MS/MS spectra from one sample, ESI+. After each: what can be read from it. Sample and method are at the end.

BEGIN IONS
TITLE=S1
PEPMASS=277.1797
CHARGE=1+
277.1789 100 C17H25O3+ (precursor)
57.0706 89 C4H9+
235.1685 73 C15H23O2+ (loss of C2H2O)
147.0439 65 C9H7O2+ (loss of C8H18O)
165.0547 57 C9H9O3+ (loss of C8H16)
221.1169 47 C13H17O3+ (loss of C4H8)
59.0498 35 C3H7O+
179.1057 6
123.0547 5
END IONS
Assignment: [M+H]+ of C17H24O3; best candidate, uncertain: 3,5-Di-tert-butyl-4-hydroxycinnamic acid, (E)-, CC(C)(C)c1cc(C=CC(=O)O)cc(C(C)(C)C)c1O. Class: Cinnamic acids and derivatives. Estimated probability 0.67. RT 609 s.
Ranked candidates for C17H24O3 [M+H]+: 3,5-Di-tert-butyl-4-hydroxycinnamic acid, (E)-, CC(C)(C)c1cc(C=CC(=O)O)cc(C(C)(C)C)c1O: 0.67; 6,8-ditert-butyl-2-hydroxy-2,3-dihydrochromen-4-one, CC(C)(C)c1cc2c(c(C(C)(C)C)c1)OC(O)CC2=O: 0.04; other: 0.29

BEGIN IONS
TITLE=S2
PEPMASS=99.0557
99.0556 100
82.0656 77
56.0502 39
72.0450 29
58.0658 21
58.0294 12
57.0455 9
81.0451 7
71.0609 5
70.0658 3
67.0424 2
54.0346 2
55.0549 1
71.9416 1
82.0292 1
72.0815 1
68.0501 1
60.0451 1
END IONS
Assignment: Likely formula C4H6N2O ([M+H]+, ion C4H7N2O+). RT 611 s.

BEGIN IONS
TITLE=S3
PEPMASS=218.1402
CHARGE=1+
218.1396 100 C11H16N5+ (precursor)
177.1134 24
180.0766 20
175.0975 17 C9H11N4+ (loss of C2H5N)
136.0870 16 C7H10N3+ (loss of C4H6N2)
109.0761 12 C6H9N2+ (loss of C5H7N3)
95.0609 11 C5H7N2+ (loss of C6H9N3)
122.0713 10 C6H8N3+ (loss of C5H8N2)
134.0709 9 C7H8N3+ (loss of C4H8N2)
110.0714 7 C5H8N3+ (loss of C6H8N2)
97.0763 7 C5H9N2+ (loss of C6H7N3)
60.0564 7
68.0500 5 C4H6N+ (loss of C7H10N4)
81.0454 5 C4H5N2+ (loss of C7H11N3)
56.0501 5 C3H6N+ (loss of C8H10N4)
148.0867 5 C8H10N3+ (loss of C3H6N2)
178.1210 5 C9H14N4+•
107.0605 5 C6H7N2+ (loss of C5H9N3)
END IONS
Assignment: The ion is C11H16N5+. A better scan would help confirm this. Estimated probability 0.93. RT 611 s.

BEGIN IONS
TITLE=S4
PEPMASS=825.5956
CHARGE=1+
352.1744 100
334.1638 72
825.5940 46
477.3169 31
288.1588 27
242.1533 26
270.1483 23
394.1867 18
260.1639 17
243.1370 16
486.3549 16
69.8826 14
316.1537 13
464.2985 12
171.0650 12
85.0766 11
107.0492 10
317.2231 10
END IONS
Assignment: Fragments with one fitting formula: 85.0766 C4H9N2+. RT 613 s.

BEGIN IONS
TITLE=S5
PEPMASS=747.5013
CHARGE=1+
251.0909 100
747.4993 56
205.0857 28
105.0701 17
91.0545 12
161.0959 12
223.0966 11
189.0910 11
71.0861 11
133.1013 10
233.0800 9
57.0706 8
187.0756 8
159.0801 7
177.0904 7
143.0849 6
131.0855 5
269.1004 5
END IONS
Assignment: Fragments with one fitting formula: 133.1013 C10H13+, 131.0855 C10H11+, 105.0701 C8H9+, 91.0545 C7H7+, 71.0861 C5H11+, 57.0706 C4H9+. Candidate ion formulas, none certain: C50H67O5+ (94% of fragment height). RT 613 s.

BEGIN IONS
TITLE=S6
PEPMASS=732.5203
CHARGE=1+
173.1323 100 C13H17+
327.2310 36 C22H31O2+
131.0855 29 C10H11+
185.1323 17 C14H17+
255.2101 17 C19H27+
143.0854 8 C11H11+
159.1167 4
87.0444 3
129.0699 2
265.1940 2
117.0701 1
133.1012 1
END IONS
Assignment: [M+NH4]+ of C46H66O6; best candidate, uncertain: CC(C)c1ccc2c(c1)CCC1C(C)(C(=O)OCCOCCOCCOC(=O)C3(C)CCCC4(C)c5ccc(C(C)C)cc5CCC34)CCCC21C. Estimated probability 0.65. RT 614 s.
Ranked candidates for C46H66O6 [M+NH4]+: CC(C)c1ccc2c(c1)CCC1C(C)(C(=O)OCCOCCOCCOC(=O)C3(C)CCCC4(C)c5ccc(C(C)C)cc5CCC34)CCCC21C: 0.65; other: 0.35

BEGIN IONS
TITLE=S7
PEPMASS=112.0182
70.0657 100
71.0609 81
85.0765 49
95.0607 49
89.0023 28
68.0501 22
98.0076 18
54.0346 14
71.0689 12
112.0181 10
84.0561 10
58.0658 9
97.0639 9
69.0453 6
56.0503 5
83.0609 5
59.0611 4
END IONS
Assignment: No annotation. RT 615 s.

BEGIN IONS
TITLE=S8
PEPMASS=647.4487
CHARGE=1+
647.4493 100 C36H64NaO8+ (precursor)
57.0706 15 C4H9+
147.1167 11 C11H15+
211.0599 11 C10H11O5+
193.0499 8 C10H9O4+
235.0516 7
587.4286 6 C34H60NaO6+ (loss of C2H4O2)
291.1138 6
475.3018 6 C26H44NaO6+ (loss of C10H20O2)
347.1753 5
363.1772 5 C18H28NaO6+
165.0547 4 C9H9O3+
71.0861 4 C5H11+
137.0598 4 C8H9O2+
91.0546 3 C7H7+
535.3226 3 C28H48NaO8+ (loss of C8H16)
423.1999 2 C20H32NaO8+
121.0652 2 C8H9O+
END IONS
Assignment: Tentative composition C36H64NaO8+. Another ion of the same compound would help confirm this. Estimated probability 0.64. RT 615 s.

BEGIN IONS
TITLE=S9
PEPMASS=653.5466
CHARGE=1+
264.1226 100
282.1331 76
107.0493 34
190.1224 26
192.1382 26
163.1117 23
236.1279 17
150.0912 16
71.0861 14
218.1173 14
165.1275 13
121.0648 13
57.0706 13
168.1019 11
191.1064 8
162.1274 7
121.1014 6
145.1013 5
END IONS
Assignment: Fragments with one fitting formula: 162.1274 C11H16N+, 145.1013 C11H13+, 121.1014 C9H13+, 71.0861 C5H11+, 57.0706 C4H9+. Candidate ion formulas, none certain: C38H73N2O6+ (100% of fragment height). RT 616 s.

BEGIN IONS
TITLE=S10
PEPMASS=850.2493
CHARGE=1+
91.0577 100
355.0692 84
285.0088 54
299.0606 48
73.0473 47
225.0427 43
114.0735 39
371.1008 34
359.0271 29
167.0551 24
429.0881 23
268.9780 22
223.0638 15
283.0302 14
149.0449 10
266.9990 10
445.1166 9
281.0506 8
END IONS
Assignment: Likely siloxane background ion. Estimated probability 0.95. RT 616 s.

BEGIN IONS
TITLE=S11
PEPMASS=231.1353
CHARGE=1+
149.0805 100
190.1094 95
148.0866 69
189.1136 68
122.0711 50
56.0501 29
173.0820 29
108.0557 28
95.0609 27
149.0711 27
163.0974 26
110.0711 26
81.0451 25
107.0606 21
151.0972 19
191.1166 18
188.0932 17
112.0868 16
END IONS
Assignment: Fragments with one fitting formula: 148.0866 C8H10N3+, 122.0711 C6H8N3+, 112.0868 C5H10N3+, 110.0711 C5H8N3+, 95.0609 C5H7N2+, 81.0451 C4H5N2+, 56.0501 C3H6N+. Possible markers: 110.0711 (histidine immonium). RT 616 s.

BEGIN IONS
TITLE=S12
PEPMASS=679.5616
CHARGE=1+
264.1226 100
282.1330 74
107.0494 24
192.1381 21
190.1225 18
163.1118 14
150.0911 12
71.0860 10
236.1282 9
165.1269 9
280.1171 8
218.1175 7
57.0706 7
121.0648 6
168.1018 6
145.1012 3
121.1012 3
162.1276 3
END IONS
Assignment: Fragments with one fitting formula: 71.0860 C5H11+, 57.0706 C4H9+. Candidate ion formulas, none certain: C40H75N2O6+ (100% of fragment height). RT 616 s.

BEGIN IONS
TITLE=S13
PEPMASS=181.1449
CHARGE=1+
99.0557 100
116.9721 86
181.1448 83 C9H17N4+ (precursor)
139.9878 59
138.1024 46 C7H12N3+ (loss of C2H5N)
139.0976 39 C6H11N4+ (loss of C3H6)
97.0764 38 C5H9N2+ (loss of C4H8N2)
164.1179 36 C9H14N3+ (loss of NH3)
122.0714 36 C6H8N3+ (loss of C3H9N)
123.0917 33 C7H11N2+ (loss of C2H6N2)
98.0715 32 C4H8N3+ (loss of C5H9N)
70.0656 27 C4H8N+ (loss of C5H9N3)
111.0918 23 C6H11N2+ (loss of C3H6N2)
112.0872 19 C5H10N3+ (loss of C4H7N)
95.0608 18 C5H7N2+ (loss of C4H10N2)
110.0717 18 C5H8N3+ (loss of C4H9N)
56.0502 17 C3H6N+ (loss of C6H11N3)
68.0501 16 C4H6N+ (loss of C5H11N3)
END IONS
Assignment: Tentative composition C9H17N4+. Estimated probability 0.68. RT 617 s.

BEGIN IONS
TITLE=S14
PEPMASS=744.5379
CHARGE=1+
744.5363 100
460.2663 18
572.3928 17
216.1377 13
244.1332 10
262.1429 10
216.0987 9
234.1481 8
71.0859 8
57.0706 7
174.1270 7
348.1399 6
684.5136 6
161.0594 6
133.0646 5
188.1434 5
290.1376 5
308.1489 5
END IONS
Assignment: Fragments with one fitting formula: 71.0859 C5H11+, 57.0706 C4H9+. RT 618 s.

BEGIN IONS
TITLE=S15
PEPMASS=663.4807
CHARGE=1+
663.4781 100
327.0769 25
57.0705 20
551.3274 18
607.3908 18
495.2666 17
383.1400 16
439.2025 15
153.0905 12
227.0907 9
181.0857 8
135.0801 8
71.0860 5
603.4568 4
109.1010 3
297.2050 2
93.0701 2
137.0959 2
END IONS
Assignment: Fragments with one fitting formula: 109.1010 C8H13+, 93.0701 C7H9+, 71.0860 C5H11+, 57.0705 C4H9+. RT 618 s.

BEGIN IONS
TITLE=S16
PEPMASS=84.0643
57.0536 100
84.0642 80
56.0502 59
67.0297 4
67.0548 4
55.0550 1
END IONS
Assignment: Neutral losses: HCN to 57.0536. RT 618 s.

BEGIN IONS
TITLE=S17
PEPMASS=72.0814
72.0813 100 C4H10N+ (precursor)
55.0550 29 C4H7+ (loss of NH3)
57.0580 11
55.0186 4
56.0502 2 C3H6N+ (loss of CH4)
53.0393 1
70.0657 1
54.0346 1
END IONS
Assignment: Likely formula C4H9N ([M+H]+, ion C4H10N+). Estimated probability 0.90. RT 619 s.
Ranked candidates: Pyrrolidine, C1CCNC1 as [M+H]+: 0.42; 1-amino-2-methylpropan-2-ol, CC(C)(O)CN as [M+H-H2O]+: 0.05; other: 0.53

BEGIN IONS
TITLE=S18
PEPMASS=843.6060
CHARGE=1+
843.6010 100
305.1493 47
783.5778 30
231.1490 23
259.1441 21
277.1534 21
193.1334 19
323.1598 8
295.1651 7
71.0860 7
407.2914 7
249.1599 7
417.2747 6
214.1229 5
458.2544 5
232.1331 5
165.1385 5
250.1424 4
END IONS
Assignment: Fragments with one fitting formula: 165.1385 C10H17N2+, 71.0860 C5H11+. RT 621 s.

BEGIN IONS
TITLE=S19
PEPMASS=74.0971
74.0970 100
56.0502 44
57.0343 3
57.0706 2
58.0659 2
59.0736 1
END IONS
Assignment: Tentative composition C4H12N+. RT 622 s.

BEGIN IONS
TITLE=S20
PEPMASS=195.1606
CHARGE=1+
89.0600 100
149.0818 81
123.0665 70 C5H7N4+ (loss of C5H12)
195.1597 60 C10H19N4+ (precursor)
136.0870 55 C7H10N3+ (loss of C3H9N)
70.0657 41 C4H8N+ (loss of C6H11N3)
137.1072 40 C8H13N2+ (loss of C2H6N2)
111.0917 35 C6H11N2+ (loss of C4H8N2)
124.0869 33 C6H10N3+ (loss of C4H9N)
97.0763 31 C5H9N2+ (loss of C5H10N2)
108.0557 30 C5H6N3+ (loss of C5H13N)
112.0870 29 C5H10N3+ (loss of C5H9N)
110.0713 29 C5H8N3+ (loss of C5H11N)
138.0661 27
178.1335 26 C10H16N3+ (loss of NH3)
153.1131 24 C7H13N4+ (loss of C3H6)
59.0610 24 C2H7N2+ (loss of C8H12N2)
98.0715 23 C4H8N3+ (loss of C6H11N)
END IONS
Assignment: Tentative composition C10H19N4+. Estimated probability 0.75. RT 622 s.

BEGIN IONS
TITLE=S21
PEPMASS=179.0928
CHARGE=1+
137.0820 100 C6H9N4+ (loss of C2H2O)
136.0869 88 C7H10N3+ (loss of HNCO)
179.0928 54 C8H11N4O+ (precursor)
110.0715 42 C5H8N3+ (loss of C3H3NO)
138.1024 42
95.0607 37 C5H7N2+ (loss of C3H4N2O)
109.0762 36 C6H9N2+ (loss of C2H2N2O)
111.0795 32
56.0138 26 C2H2NO+ (loss of C6H9N3)
151.0976 25 C7H11N4+ (loss of CO)
97.0763 23 C5H9N2+ (loss of C3H2N2O)
154.0973 22
68.0501 21 C4H6N+ (loss of C4H5N3O)
162.1022 20
97.0400 18 C4H5N2O+ (loss of C4H6N2)
137.1063 16
112.0872 15 C5H10N3+ (loss of C3HNO)
124.0870 13 C6H10N3+ (loss of C2HNO)
END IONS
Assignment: Likely formula C8H10N4O ([M+H]+, ion C8H11N4O+). Estimated probability 0.84. RT 623 s.

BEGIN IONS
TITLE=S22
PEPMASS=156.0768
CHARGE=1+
110.0715 100 C5H8N3+ (loss of CH2O2)
69.0453 59 C3H5N2+ (loss of C3H5NO2)
98.0478 39
156.0804 26
139.0738 20 C6H9N3O+•
98.0967 20
97.0764 15 C5H9N2+ (loss of CHNO2)
111.0919 13
72.0813 12 C4H10N+ (loss of C2N2O2)
70.0657 12 C4H8N+ (loss of C2H2N2O2)
114.0664 11 C4H8N3O+ (loss of C2H2O)
56.0501 9 C3H6N+ (loss of C3H4N2O2)
139.1231 9
58.0659 8 C3H8N+ (loss of C3H2N2O2)
112.0875 8 C5H10N3+ (loss of CO2)
113.1073 7
85.0399 7 C3H5N2O+ (loss of C3H5NO)
114.1028 6
END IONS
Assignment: Likely formula C6H9N3O2 ([M+H]+, ion C6H10N3O2+). Estimated probability 0.86. RT 623 s.
Ranked candidates for C6H9N3O2 [M+H]+: histidine, NC(Cc1c[nH]cn1)C(=O)O: 0.13; 3-(1-Pyrazolyl)-alanine, NC(Cn1cccn1)C(=O)O: 0.07; 2-(pyrazol-1-ylamino)propanoic acid, CC(Nn1cccn1)C(=O)O: 0.07; other: 0.73

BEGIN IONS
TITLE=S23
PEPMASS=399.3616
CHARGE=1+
109.0650 100 C7H9O+
399.3611 91 C28H47O+ (precursor)
97.0651 89 C6H9O+
81.0703 11 C6H9+
123.0806 10 C8H11O+
95.0857 9 C7H11+
79.0548 6 C6H7+
381.3510 6 C28H45+ (loss of H2O)
83.0496 5 C5H7O+
69.0704 5 C5H9+
107.0857 5 C8H11+
57.0705 5 C4H9+
109.1010 4 C8H13+
93.0700 4 C7H9+
71.0860 4 C5H11+
83.0859 4 C6H11+
97.1012 4 C7H13+
67.0548 4
END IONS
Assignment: [M+H]+ of C28H46O; best candidate, uncertain: campest-4-en-3-one, CC(C)C(C)CCC(C)C1CCC2C3CCC4=CC(=O)CCC4(C)C3CCC12C. Estimated probability 0.69. RT 623 s.
Ranked candidates for C28H46O [M+H]+: campest-4-en-3-one, CC(C)C(C)CCC(C)C1CCC2C3CCC4=CC(=O)CCC4(C)C3CCC12C: 0.69; CCC(C)CCCC(C)C1CCC2C3CCC4=CC(=O)CCC4(C)C3CCC12C: 0.03; other: 0.28

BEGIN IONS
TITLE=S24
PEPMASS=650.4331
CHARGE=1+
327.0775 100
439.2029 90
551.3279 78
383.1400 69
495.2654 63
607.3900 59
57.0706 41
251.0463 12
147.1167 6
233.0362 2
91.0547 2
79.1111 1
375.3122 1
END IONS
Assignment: Fragments with one fitting formula: 147.1167 C11H15+, 57.0706 C4H9+. RT 624 s.

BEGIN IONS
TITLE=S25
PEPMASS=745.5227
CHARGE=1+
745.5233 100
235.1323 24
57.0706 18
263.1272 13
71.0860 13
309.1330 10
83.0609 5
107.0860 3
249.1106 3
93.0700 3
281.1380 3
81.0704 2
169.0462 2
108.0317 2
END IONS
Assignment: Fragments with one fitting formula: 107.0860 C8H11+, 93.0700 C7H9+, 83.0609 C4H7N2+, 81.0704 C6H9+, 71.0860 C5H11+, 57.0706 C4H9+. RT 625 s.

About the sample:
MS platform: Q Exactive Plus
Preparation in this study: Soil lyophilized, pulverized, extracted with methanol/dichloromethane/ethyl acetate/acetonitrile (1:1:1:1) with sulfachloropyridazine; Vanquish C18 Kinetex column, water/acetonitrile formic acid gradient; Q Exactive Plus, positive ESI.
Run details: setting: city: Thomaston; extract: methanol/dichloromethane/ethyl acetate/acetonitrile 1:1:1:1; method: C18 reverse phase, positive mode, Q Exactive Plus; material: backyard soil; state: GA
Project: Universtiy of Oklahoma USA soils 2019
MassIVE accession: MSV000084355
